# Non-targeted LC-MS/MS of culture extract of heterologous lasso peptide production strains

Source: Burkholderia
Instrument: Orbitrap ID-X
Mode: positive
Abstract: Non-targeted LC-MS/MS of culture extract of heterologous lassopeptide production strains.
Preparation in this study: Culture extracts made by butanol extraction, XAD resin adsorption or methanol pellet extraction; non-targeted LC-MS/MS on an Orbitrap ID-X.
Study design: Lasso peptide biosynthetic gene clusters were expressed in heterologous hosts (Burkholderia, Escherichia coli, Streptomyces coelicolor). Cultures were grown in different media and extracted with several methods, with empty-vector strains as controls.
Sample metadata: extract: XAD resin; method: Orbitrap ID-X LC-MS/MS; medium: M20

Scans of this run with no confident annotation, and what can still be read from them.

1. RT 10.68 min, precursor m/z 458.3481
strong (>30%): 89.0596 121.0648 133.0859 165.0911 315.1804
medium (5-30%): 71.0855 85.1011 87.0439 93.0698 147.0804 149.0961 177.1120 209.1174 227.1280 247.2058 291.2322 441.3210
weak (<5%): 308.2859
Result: Fragment formulas: 315.1804 C16H27O6+, 247.2058 C17H27O+, 209.1174 C12H17O3+, 165.0911 C10H13O2+, 121.0648 C8H9O+, 71.0855 C5H11+. [M+NH4]+ of C25H44O6; a weak lead is CCCCCCCCCc1ccc(OCCOCCOCCOCCOCCO)cc1 or something close to it. Likely class: Benzene and substituted derivatives. (p = 0.51).
Possible structures for C25H44O6 [M+NH4]+ (probability): 0.28 CCCCCCC(C)(C)c1ccc(OCCOCCOCCOCCOCCO)cc1; 0.14 CCCCCCCCCc1ccc(OCCOCCOCCOCCOCCO)cc1; 0.58 other

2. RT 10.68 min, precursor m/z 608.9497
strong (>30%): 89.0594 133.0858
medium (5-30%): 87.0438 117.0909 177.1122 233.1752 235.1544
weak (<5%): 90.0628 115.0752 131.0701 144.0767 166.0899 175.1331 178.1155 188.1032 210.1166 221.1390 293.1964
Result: Fragments with one fitting formula: 117.0909 C6H13O2+, 89.0594 C4H9O2+, 87.0438 C4H7O2+.

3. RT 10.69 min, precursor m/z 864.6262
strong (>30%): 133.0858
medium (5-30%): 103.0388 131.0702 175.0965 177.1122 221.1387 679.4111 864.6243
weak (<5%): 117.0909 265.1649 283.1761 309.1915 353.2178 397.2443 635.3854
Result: Fragments: 679.4111 C30H63O16+, 177.1122 C8H17O4+, 103.0388 C4H7O3+. Likely formula C42H86O16 ([M+NH4]+, ion C42H90NO16+). (p = 0.80).
Possible structures for C42H86O16 [M+NH4]+ (probability): 0.50 CCCCCCCCCCCCOCCOCCOCCOCCOCCOCCOCCOCCOCCOCCOCCOCCOCCOCCOCCO; 0.50 other

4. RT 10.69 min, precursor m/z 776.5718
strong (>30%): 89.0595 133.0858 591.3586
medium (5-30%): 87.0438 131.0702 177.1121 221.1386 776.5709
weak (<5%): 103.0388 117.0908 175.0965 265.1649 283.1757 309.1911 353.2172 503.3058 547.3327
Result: Assigned ions: 591.3586 C26H55O14+, 89.0595 C4H9O2+. Best ion formula, uncertain: C38H82NO14+. (p = 0.50).
Possible structures for C38H78O14 [M+NH4]+ (probability): 0.42 CCCCCCCCCCCCOCCOCCOCCOCCOCCOCCOCCOCCOCCOCCOCCOCCOCCO; 0.58 other

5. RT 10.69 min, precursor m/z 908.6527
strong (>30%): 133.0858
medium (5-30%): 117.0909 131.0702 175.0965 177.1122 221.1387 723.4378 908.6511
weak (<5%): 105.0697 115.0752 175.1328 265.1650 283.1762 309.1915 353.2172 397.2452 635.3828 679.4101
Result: Best ion formula, uncertain: C44H94NO17+. (p = 0.69).
Possible structures for C44H90O17 [M+NH4]+ (probability): 0.49 CCCCCCCCCCCCOCCOCCOCCOCCOCCOCCOCCOCCOCCOCCOCCOCCOCCOCCOCCOCCO; 0.51 other

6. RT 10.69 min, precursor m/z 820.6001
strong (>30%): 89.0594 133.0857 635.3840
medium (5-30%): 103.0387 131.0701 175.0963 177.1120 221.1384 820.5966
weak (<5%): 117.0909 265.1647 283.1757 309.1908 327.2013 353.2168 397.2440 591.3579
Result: Fragments with one fitting formula: 131.0701 C6H11O3+, 103.0387 C4H7O3+, 89.0594 C4H9O2+.

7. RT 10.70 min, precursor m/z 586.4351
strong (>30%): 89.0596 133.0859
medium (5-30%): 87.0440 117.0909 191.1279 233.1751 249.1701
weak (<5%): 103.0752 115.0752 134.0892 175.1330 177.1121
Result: Fragments with one fitting formula: 117.0909 C6H13O2+, 89.0596 C4H9O2+, 87.0440 C4H7O2+.

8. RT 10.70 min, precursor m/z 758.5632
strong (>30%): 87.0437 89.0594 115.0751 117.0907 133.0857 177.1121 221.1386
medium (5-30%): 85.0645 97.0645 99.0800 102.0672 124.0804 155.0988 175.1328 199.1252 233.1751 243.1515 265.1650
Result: Fragments with one fitting formula: 89.0594 C4H9O2+, 87.0437 C4H7O2+.

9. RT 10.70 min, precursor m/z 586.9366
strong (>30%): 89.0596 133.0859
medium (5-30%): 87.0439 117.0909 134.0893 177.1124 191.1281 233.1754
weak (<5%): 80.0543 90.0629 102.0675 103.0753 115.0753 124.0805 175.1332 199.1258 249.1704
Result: Fragments with one fitting formula: 117.0909 C6H13O2+, 89.0596 C4H9O2+, 87.0439 C4H7O2+.

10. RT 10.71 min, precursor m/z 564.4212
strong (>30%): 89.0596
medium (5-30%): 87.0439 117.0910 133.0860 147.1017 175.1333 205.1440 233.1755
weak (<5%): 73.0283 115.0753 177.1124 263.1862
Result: Ranked ion formulas (unconfirmed): C28H58N3O8+, score 0.11. Fragments with one fitting formula: 147.1017 C7H15O3+, 117.0910 C6H13O2+, 89.0596 C4H9O2+, 87.0439 C4H7O2+.

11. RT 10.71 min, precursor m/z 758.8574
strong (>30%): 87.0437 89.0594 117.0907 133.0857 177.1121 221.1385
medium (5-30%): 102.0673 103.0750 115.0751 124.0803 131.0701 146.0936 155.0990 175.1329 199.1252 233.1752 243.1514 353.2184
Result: Fragments with one fitting formula: 131.0701 C6H11O3+, 89.0594 C4H9O2+, 87.0437 C4H7O2+.

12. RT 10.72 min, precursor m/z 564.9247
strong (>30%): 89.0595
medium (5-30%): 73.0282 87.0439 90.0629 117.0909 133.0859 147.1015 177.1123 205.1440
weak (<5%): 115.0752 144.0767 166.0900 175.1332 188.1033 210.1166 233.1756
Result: Fragments with one fitting formula: 147.1015 C7H15O3+, 117.0909 C6H13O2+, 89.0595 C4H9O2+, 87.0439 C4H7O2+, 73.0282 C3H5O2+.

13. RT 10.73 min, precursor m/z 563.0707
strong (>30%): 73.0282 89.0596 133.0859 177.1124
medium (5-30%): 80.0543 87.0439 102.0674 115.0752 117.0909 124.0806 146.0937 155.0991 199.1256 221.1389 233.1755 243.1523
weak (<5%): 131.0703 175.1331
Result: Fragments with one fitting formula: 117.0909 C6H13O2+, 115.0752 C6H11O2+, 89.0596 C4H9O2+, 87.0439 C4H7O2+, 73.0282 C3H5O2+.

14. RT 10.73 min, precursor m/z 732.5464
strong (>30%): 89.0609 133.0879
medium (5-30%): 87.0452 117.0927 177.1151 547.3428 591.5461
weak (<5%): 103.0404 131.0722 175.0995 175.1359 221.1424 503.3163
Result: Best ion formula, uncertain: C36H78NO13+. This ion alone may not settle the call.

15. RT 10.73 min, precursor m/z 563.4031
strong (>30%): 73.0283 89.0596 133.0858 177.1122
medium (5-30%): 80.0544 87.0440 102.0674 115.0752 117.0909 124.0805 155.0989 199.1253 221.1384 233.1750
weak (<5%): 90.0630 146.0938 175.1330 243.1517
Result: Fragments with one fitting formula: 117.0909 C6H13O2+, 115.0752 C6H11O2+, 89.0596 C4H9O2+, 87.0440 C4H7O2+, 73.0283 C3H5O2+.

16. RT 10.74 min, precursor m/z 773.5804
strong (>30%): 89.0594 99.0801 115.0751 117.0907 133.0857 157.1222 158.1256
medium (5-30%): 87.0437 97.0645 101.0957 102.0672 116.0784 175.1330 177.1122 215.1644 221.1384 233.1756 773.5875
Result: Fragments with one fitting formula: 157.1222 C9H17O2+, 89.0594 C4H9O2+, 87.0437 C4H7O2+.

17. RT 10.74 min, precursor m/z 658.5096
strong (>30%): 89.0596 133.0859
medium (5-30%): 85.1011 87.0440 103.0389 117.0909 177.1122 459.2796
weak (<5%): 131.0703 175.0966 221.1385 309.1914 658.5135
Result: [M+NH4]+ of C33H68O11; a weak lead is C13-Alcohol-10-ethoxylate, CCCCCCCCCCCCCOCCOCCOCCOCCOCCOCCOCCOCCOCCOCCO or something close to it. Likely class: Organooxygen compounds. (p = 0.52).
Possible structures for C33H68O11 [M+NH4]+ (probability): 0.32 C13-Alcohol-10-ethoxylate, CCCCCCCCCCCCCOCCOCCOCCOCCOCCOCCOCCOCCOCCOCCO; 0.05 CC(C)CCCCCCCCCCOCCOCCOCCOCCOCCOCCOCCOCCOCCOCCO; 0.63 other

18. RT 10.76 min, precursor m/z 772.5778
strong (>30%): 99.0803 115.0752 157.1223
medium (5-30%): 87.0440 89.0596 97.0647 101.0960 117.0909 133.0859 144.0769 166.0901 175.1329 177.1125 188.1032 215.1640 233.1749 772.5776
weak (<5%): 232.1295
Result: Peaks explained: 157.1223 C9H17O2+, 115.0752 C6H11O2+, 99.0803 C6H11O+, 89.0596 C4H9O2+. Best ion formula, uncertain: C39H82NO13+. (p = 0.53).
Possible structures for C39H78O13 [M+NH4]+ (probability): 0.09 C=CCOCC(C)OCC(C)OCC(C)OCC(C)OCC(C)OCC(C)OCC(C)OCC(C)OCC(C)OCC(C)OCC(C)OCC(C)O (in silico); 0.04 C=CCOC(C)COC(C)COC(C)COC(C)COC(C)COC(C)COC(C)COC(C)COC(C)COC(C)COC(C)COC(C)CO (in silico); 0.87 other

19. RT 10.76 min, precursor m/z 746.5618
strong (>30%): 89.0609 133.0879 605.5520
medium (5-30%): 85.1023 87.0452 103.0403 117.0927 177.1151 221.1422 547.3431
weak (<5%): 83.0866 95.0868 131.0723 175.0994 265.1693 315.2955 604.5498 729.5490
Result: Best ion formula, uncertain: C37H80NO13+. This scan alone may not settle the call.

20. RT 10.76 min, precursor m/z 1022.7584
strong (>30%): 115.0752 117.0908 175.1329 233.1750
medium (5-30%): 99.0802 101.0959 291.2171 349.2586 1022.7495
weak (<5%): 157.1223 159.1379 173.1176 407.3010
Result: Fragments: 233.1750 C12H25O4+, 175.1329 C9H19O3+, 117.0908 C6H13O2+. Tentatively CC(O)COC(C)COC(C)COC(C)COC(C)COC(C)COC(C)COC(C)COC(C)COC(C)COC(C)COC(C)COC(C)COC(C)COC(C)COC(C)COC(C)CO (C51H104O18, [M+NH4]+). (p = 0.59).
Possible structures for C51H104O18 [M+NH4]+ (probability): 0.59 CC(O)COC(C)COC(C)COC(C)COC(C)COC(C)COC(C)COC(C)COC(C)COC(C)COC(C)COC(C)COC(C)COC(C)COC(C)COC(C)COC(C)CO; 0.41 other

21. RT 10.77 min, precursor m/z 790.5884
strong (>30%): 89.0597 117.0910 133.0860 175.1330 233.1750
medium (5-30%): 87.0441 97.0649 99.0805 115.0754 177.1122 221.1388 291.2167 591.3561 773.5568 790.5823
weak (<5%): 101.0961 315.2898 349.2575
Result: Likely formula C39H80O14 ([M+NH4]+, ion C39H84NO14+). (p = 0.87).
Possible structures for C39H80O14 [M+NH4]+ (probability): 0.63 CC(O)COC(C)COC(C)COC(C)COC(C)COC(C)COC(C)COC(C)COC(C)COC(C)COC(C)COC(C)COC(C)CO; 0.37 other

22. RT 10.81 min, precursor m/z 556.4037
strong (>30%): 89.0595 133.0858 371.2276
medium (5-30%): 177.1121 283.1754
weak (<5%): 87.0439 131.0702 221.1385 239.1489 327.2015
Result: Likely formula C27H54O10 ([M+NH4]+, ion C27H58NO10+). Likely class: Carboxylic acids and derivatives. (p = 0.73).
Possible structures for C27H54O10 [M+NH4]+ (probability): 0.45 CCCCCCCCCCCOCCOCCOCCOCCOCCOCCOCCOCC(=O)O; 0.55 other

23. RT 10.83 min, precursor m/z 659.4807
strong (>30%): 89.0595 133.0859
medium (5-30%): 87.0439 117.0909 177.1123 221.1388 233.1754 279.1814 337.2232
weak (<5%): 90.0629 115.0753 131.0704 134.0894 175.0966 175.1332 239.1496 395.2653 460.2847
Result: Best ion formula, uncertain: C32H68NO12+. The selected precursor is its M+1 isotope peak. (p = 0.57)

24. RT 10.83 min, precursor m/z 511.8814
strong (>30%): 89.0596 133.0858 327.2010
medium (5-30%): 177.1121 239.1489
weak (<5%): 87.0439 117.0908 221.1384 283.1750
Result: Fragments with one fitting formula: 89.0596 C4H9O2+.

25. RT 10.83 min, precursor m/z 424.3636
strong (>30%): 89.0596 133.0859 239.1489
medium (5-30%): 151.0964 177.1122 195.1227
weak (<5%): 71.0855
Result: Peaks explained: 239.1489 C10H23O6+, 151.0964 C6H15O4+. [M+NH4]+ of C22H46O6; probably Laureth-5, CCCCCCCCCCCCOCCOCCOCCOCCOCCO or a near isomer. (p = 0.78).
Possible structures for C22H46O6 [M+NH4]+ (probability): 0.27 Laureth-5, CCCCCCCCCCCCOCCOCCOCCOCCOCCO; 0.17 CCCCCCCCCCC(C)OCCOCCOCCOCCOCCO; 0.09 CCCCCCCCCC(CC)OCCOCCOCCOCCOCCO; 0.04 CCCCCCCC(CCCC)OCCOCCOCCOCCOCCO; 0.43 other
